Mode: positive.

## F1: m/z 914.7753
mz = 67.0546, abundance = 27, assignment = C5H7+
mz = 69.0701, abundance = 22, assignment = C5H9+
mz = 79.0547, abundance = 8, assignment = C6H7+
mz = 81.0702, abundance = 29, assignment = C6H9+
mz = 83.0859, abundance = 20, assignment = C6H11+
mz = 91.9516, abundance = 47
mz = 93.0702, abundance = 11, assignment = C7H9+
mz = 95.0857, abundance = 41, assignment = C7H11+
mz = 97.1015, abundance = 12, assignment = C7H13+
mz = 109.1016, abundance = 20, assignment = C8H13+
mz = 121.1015, abundance = 19, assignment = C9H13+
mz = 123.1177, abundance = 10, assignment = C9H15+
mz = 135.1172, abundance = 13, assignment = C10H15+
mz = 149.1328, abundance = 13, assignment = C11H17+
mz = 184.0738, abundance = 14, assignment = C9H12O4+•
mz = 241.0708, abundance = 11, assignment = C11H13O6+
mz = 263.2412, abundance = 9
mz = 265.2534, abundance = 23, assignment = C18H33O+
mz = 571.1765, abundance = 10
mz = 601.5220, abundance = 100, assignment = C39H69O4+
mz = 603.5377, abundance = 84, assignment = C39H71O4+
Annotation: Ion formula probably C57H104NO7+. Observed at 1191 s. Energy setting: 27.5.

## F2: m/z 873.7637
mz = 67.0546, abundance = 57, assignment = C5H7+
mz = 69.0702, abundance = 26, assignment = C5H9+
mz = 81.0702, abundance = 92, assignment = C6H9+
mz = 82.0736, abundance = 29
mz = 83.0858, abundance = 39, assignment = C6H11+
mz = 91.9482, abundance = 19
mz = 91.9546, abundance = 18
mz = 93.0701, abundance = 25, assignment = C7H9+
mz = 95.0859, abundance = 95, assignment = C7H11+
mz = 96.0892, abundance = 28
mz = 97.1016, abundance = 20, assignment = C7H13+
mz = 107.0861, abundance = 21, assignment = C8H11+
mz = 109.1015, abundance = 41, assignment = C8H13+
mz = 121.1018, abundance = 37, assignment = C9H13+
mz = 122.1048, abundance = 22
mz = 123.1170, abundance = 33, assignment = C9H15+
mz = 124.1207, abundance = 20
mz = 135.1171, abundance = 28, assignment = C10H15+
mz = 136.1209, abundance = 20
mz = 137.1335, abundance = 18, assignment = C10H17+
mz = 149.1332, abundance = 20, assignment = C11H17+
mz = 264.2416, abundance = 20
mz = 574.4912, abundance = 54
mz = 575.4958, abundance = 100, assignment = C36H65NO4+•
mz = 576.4999, abundance = 73, assignment = C36H66NO4+
mz = 600.5127, abundance = 27
mz = 601.5123, abundance = 45, assignment = C38H67NO4+•
mz = 602.5162, abundance = 49, assignment = C38H68NO4+
Annotation: Ion formula probably C54H101N2O6+. This ion alone may not settle the call. Confidence 0.88. Observed at 1193 s. Energy setting: 27.5.

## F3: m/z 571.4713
mz = 55.0547, abundance = 19, assignment = C4H7+
mz = 57.0705, abundance = 9, assignment = C4H9+
mz = 67.0546, abundance = 69, assignment = C5H7+
mz = 69.0702, abundance = 25, assignment = C5H9+
mz = 79.0545, abundance = 24, assignment = C6H7+
mz = 81.0702, abundance = 100, assignment = C6H9+
mz = 83.0859, abundance = 32, assignment = C6H11+
mz = 91.0547, abundance = 9, assignment = C7H7+
mz = 91.9540, abundance = 25
mz = 93.0703, abundance = 30, assignment = C7H9+
mz = 95.0859, abundance = 74, assignment = C7H11+
mz = 97.1016, abundance = 21, assignment = C7H13+
mz = 99.0807, abundance = 9, assignment = C6H11O+
mz = 107.0862, abundance = 27, assignment = C8H11+
mz = 109.1017, abundance = 33, assignment = C8H13+
mz = 119.0862, abundance = 11, assignment = C9H11+
mz = 121.1017, abundance = 29, assignment = C9H13+
mz = 123.0805, abundance = 10, assignment = C8H11O+
mz = 123.1173, abundance = 18, assignment = C9H15+
mz = 131.0869, abundance = 9, assignment = C10H11+
mz = 133.1021, abundance = 13, assignment = C10H13+
mz = 135.1174, abundance = 24, assignment = C10H15+
mz = 137.1332, abundance = 16, assignment = C10H17+
mz = 140.0258, abundance = 7
mz = 149.1331, abundance = 14, assignment = C11H17+
mz = 161.1324, abundance = 10, assignment = C12H17+
mz = 571.4724, abundance = 43, assignment = C37H63O4+ precursor
Annotation: Ion C37H63O4+, likely [M+H-H2O]+ of C37H64O5; structure open. Confidence 0.84. Observed at 1193 s. Energy setting: 27.5.

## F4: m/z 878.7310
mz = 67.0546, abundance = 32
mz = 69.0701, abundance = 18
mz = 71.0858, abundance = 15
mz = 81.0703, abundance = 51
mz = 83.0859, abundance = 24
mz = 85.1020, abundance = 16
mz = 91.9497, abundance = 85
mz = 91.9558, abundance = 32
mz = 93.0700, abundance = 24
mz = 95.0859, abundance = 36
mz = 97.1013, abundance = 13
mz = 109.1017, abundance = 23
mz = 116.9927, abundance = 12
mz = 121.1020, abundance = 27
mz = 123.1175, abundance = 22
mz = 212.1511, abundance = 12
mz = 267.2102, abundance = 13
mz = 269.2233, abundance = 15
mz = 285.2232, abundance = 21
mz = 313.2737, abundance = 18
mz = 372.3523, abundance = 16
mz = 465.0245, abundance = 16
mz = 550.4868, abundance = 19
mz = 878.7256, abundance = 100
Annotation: Low-mass fragments fit 123.1175 C9H15+, 121.1020 C9H13+, 109.1017 C8H13+, 97.1013 C7H13+, 95.0859 C7H11+, 93.0700 C7H9+, 85.1020 C6H13+, 83.0859 C6H11+, 81.0703 C6H9+, 71.0858 C5H11+, 69.0701 C5H9+, 67.0546 C5H7+. Observed at 1193 s. Energy setting: 27.5.

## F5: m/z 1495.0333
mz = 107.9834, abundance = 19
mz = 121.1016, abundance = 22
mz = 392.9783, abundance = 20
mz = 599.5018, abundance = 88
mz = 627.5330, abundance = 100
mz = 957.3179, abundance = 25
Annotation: Ion formula probably C83H150NO17P2+. Much of the strong signal is not assigned to this ion. Observed at 1193 s. Energy setting: 27.5.

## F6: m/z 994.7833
mz = 79.0545, abundance = 18, assignment = C6H7+
mz = 81.0700, abundance = 23, assignment = C6H9+
mz = 91.0544, abundance = 31, assignment = C7H7+
mz = 91.9526, abundance = 100
mz = 95.0859, abundance = 27, assignment = C7H11+
mz = 107.0856, abundance = 21, assignment = C8H11+
mz = 109.1015, abundance = 15, assignment = C8H13+
mz = 117.0706, abundance = 16, assignment = C9H9+
mz = 119.0858, abundance = 24, assignment = C9H11+
mz = 147.1168, abundance = 12, assignment = C11H15+
mz = 195.8530, abundance = 13
mz = 254.2169, abundance = 13
mz = 339.2916, abundance = 12, assignment = C21H39O3+
mz = 644.4722, abundance = 13, assignment = C42H62NO4+
mz = 854.0899, abundance = 12
mz = 926.7288, abundance = 29, assignment = C60H96NO6+ (C5H8 lost)
mz = 970.9234, abundance = 15
Annotation: Ion formula probably C65H104NO6+. Confidence 0.71. Observed at 1193 s. Energy setting: 27.5.

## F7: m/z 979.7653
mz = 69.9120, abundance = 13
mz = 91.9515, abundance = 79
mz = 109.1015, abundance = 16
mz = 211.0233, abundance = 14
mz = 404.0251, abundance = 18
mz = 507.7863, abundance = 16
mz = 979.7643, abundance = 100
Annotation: Ion formula probably C63H102NaO6+. The selected precursor is its M+2 isotope peak. Observed at 1194 s. Energy setting: 27.5.

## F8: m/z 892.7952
mz = 81.0701, abundance = 40, assignment = C6H9+
mz = 83.0860, abundance = 31, assignment = C6H11+
mz = 91.9502, abundance = 100
mz = 95.0858, abundance = 36, assignment = C7H11+
mz = 97.1017, abundance = 25, assignment = C7H13+
mz = 109.1018, abundance = 42, assignment = C8H13+
mz = 109.8657, abundance = 21
mz = 123.1181, abundance = 23, assignment = C9H15+
mz = 245.7241, abundance = 20
mz = 365.2466, abundance = 21, assignment = C25H33O2+
mz = 399.3129, abundance = 23, assignment = C23H43O5+
mz = 469.5761, abundance = 29
mz = 577.5221, abundance = 28, assignment = C37H69O4+
mz = 798.1572, abundance = 24
mz = 862.4539, abundance = 24
Annotation: Ion formula probably C55H106NO7+. This spectrum alone may not be enough to confirm it. Confidence 0.73. Observed at 1194 s. Energy setting: 27.5.

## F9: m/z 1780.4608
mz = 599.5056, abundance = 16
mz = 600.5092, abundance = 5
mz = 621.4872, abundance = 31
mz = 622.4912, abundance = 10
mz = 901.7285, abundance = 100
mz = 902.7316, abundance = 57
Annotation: The ion is C114H196NaO12+. This ion alone may not settle the call. Much of the strong signal is not assigned to this ion. Observed at 1196 s. Energy setting: 27.5.

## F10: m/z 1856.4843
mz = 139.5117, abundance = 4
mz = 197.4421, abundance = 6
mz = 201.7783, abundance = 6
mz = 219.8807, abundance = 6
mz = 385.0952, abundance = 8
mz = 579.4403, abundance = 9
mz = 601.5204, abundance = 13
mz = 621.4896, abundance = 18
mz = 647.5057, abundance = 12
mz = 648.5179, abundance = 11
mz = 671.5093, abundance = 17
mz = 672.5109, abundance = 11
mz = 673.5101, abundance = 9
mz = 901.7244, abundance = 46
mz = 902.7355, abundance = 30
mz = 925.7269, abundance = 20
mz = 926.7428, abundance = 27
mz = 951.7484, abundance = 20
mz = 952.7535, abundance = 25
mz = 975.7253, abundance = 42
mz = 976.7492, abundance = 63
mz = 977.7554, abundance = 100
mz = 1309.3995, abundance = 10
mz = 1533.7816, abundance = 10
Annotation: Ion formula probably C120H200NaO12+. This ion alone may not settle the call. Much of the strong signal is not assigned to this ion. Observed at 1196 s. Energy setting: 27.5.

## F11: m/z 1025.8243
mz = 79.0543, abundance = 35, assignment = C6H7+
mz = 81.0702, abundance = 56, assignment = C6H9+
mz = 91.0546, abundance = 44, assignment = C7H7+
mz = 91.9510, abundance = 100
mz = 93.0702, abundance = 46, assignment = C7H9+
mz = 95.0859, abundance = 45, assignment = C7H11+
mz = 97.1017, abundance = 22, assignment = C7H13+
mz = 105.0703, abundance = 32, assignment = C8H9+
mz = 119.0859, abundance = 33, assignment = C9H11+
mz = 120.0888, abundance = 19
mz = 120.1187, abundance = 15
mz = 121.1017, abundance = 32, assignment = C9H13+
mz = 131.0857, abundance = 33, assignment = C10H11+
mz = 133.1015, abundance = 21, assignment = C10H13+
mz = 145.1020, abundance = 21, assignment = C11H13+
mz = 160.1205, abundance = 16
mz = 171.1174, abundance = 16, assignment = C13H15+
mz = 172.1204, abundance = 19
mz = 258.9425, abundance = 17
Annotation: Ion formula probably C66H109N2O6+. This ion alone may not settle the call. Confidence 0.68. Observed at 1197 s. Energy setting: 27.5.

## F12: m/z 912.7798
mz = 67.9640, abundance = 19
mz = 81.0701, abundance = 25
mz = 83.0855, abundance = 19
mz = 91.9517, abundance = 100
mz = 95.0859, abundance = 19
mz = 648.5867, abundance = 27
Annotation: Low-mass fragments fit 95.0859 C7H11+, 83.0855 C6H11+, 81.0701 C6H9+. Observed at 1198 s. Energy setting: 27.5.

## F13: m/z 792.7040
mz = 71.0861, abundance = 52, assignment = C5H11+
mz = 76.1001, abundance = 48
mz = 81.0704, abundance = 79, assignment = C6H9+
mz = 83.0183, abundance = 44
mz = 83.9751, abundance = 47
mz = 91.9509, abundance = 74
mz = 93.8672, abundance = 40
mz = 95.0860, abundance = 70, assignment = C7H11+
mz = 109.1022, abundance = 62, assignment = C8H13+
mz = 123.1181, abundance = 65, assignment = C9H15+
mz = 317.3716, abundance = 51
mz = 521.4602, abundance = 100, assignment = C33H61O4+
Annotation: Ion formula probably C49H94NO6+. Observed at 1199 s. Energy setting: 27.5.

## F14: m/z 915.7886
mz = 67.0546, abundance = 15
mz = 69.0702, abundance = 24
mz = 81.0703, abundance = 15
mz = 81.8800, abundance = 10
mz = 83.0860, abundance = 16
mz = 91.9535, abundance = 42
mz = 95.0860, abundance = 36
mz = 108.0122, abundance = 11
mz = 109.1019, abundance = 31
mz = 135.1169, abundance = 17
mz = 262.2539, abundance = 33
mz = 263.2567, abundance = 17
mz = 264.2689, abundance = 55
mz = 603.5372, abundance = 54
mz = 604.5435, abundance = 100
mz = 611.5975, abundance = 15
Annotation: Ion formula probably C57H104NO7+. The selected precursor is its M+1 isotope peak. Confidence 0.54. Observed at 1199 s. Energy setting: 27.5.

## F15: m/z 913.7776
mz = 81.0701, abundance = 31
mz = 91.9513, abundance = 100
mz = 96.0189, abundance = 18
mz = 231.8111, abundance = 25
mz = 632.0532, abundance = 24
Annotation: Low-mass fragments fit 96.0189 C3H2N3O+, 81.0701 C6H9+. Observed at 1199 s. Energy setting: 27.5.

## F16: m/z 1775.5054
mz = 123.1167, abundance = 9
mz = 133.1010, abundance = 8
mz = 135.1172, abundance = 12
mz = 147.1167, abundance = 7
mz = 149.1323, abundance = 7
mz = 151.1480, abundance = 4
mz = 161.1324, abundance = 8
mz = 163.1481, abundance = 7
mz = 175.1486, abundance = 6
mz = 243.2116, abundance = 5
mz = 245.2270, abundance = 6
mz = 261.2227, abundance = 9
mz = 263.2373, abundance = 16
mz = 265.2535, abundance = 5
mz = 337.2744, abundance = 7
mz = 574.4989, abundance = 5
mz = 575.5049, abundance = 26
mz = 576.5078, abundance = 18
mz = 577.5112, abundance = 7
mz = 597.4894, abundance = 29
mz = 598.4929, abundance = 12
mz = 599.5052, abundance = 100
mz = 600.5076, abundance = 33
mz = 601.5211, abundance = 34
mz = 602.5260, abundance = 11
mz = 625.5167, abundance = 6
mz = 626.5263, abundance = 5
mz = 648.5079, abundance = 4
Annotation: The ion is C114H200NO12+. This ion alone may not settle the call. Much of the strong signal is not assigned to this ion. Observed at 1200 s. Energy setting: 27.5.

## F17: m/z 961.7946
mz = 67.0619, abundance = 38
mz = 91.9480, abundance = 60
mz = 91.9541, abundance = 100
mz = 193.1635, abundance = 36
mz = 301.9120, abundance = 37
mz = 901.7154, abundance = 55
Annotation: Ion formula probably C61H105N2O6+. This ion alone may not settle the call. Much of the strong signal is not assigned to this ion. Observed at 1201 s. Energy setting: 27.5.

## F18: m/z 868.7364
mz = 67.0545, abundance = 37, assignment = C5H7+
mz = 69.0704, abundance = 40, assignment = C5H9+
mz = 71.0861, abundance = 50, assignment = C5H11+
mz = 81.0706, abundance = 62, assignment = C6H9+
mz = 85.1020, abundance = 38, assignment = C6H13+
mz = 91.0550, abundance = 31, assignment = C7H7+
mz = 91.9535, abundance = 100
mz = 93.0703, abundance = 36, assignment = C7H9+
mz = 95.0862, abundance = 76, assignment = C7H11+
mz = 97.1017, abundance = 22, assignment = C7H13+
mz = 105.0707, abundance = 26, assignment = C8H9+
mz = 105.0890, abundance = 22
mz = 109.1021, abundance = 44, assignment = C8H13+
mz = 119.0867, abundance = 32, assignment = C9H11+
mz = 121.1017, abundance = 35, assignment = C9H13+
mz = 123.1183, abundance = 29, assignment = C9H15+
mz = 133.1020, abundance = 25, assignment = C10H13+
mz = 171.1179, abundance = 30, assignment = C13H15+
mz = 184.9230, abundance = 23
mz = 211.2074, abundance = 26, assignment = C14H27O+
mz = 233.8419, abundance = 28
mz = 419.1093, abundance = 26
mz = 523.4735, abundance = 70, assignment = C33H63O4+
mz = 601.5226, abundance = 35, assignment = C39H69O4+
mz = 774.4198, abundance = 29
Annotation: Ion formula probably C55H98NO6+. Confidence 0.78. Observed at 1202 s. Energy setting: 27.5.

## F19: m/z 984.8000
mz = 69.0701, abundance = 19, assignment = C5H9+
mz = 79.0548, abundance = 33, assignment = C6H7+
mz = 80.9484, abundance = 26
mz = 81.0705, abundance = 43, assignment = C6H9+
mz = 91.0552, abundance = 31, assignment = C7H7+
mz = 91.9525, abundance = 100
mz = 93.0705, abundance = 28, assignment = C7H9+
mz = 95.0861, abundance = 35, assignment = C7H11+
mz = 119.0865, abundance = 19, assignment = C9H11+
mz = 121.1021, abundance = 31, assignment = C9H13+
mz = 129.0709, abundance = 24, assignment = C10H9+
mz = 133.1025, abundance = 22, assignment = C10H13+
mz = 311.0899, abundance = 21
mz = 582.5449, abundance = 22, assignment = C36H72NO4+
mz = 594.9082, abundance = 20
mz = 639.5337, abundance = 36, assignment = C42H71O4+
mz = 789.4432, abundance = 23
mz = 902.7374, abundance = 24, assignment = C62H96NO3+ (C2H10O3 lost)
mz = 926.7290, abundance = 60, assignment = C60H96NO6+ (C4H10 lost)
Annotation: Ion formula probably C64H106NO6+. Class: Glycerolipids. Confidence 0.77. Observed at 1202 s. Energy setting: 27.5.

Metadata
Source: Mus musculus
Instrument: Thermo Q Exactive Orbitrap
This injection: treatment: dimethyl fumarate; material: blood plasma; medium: control diet; chromatography: Reversed phase; Thermo Acclaim C30 (150 x 2.1mm,3um); diet: ctrl; sample source: Plasma
Project: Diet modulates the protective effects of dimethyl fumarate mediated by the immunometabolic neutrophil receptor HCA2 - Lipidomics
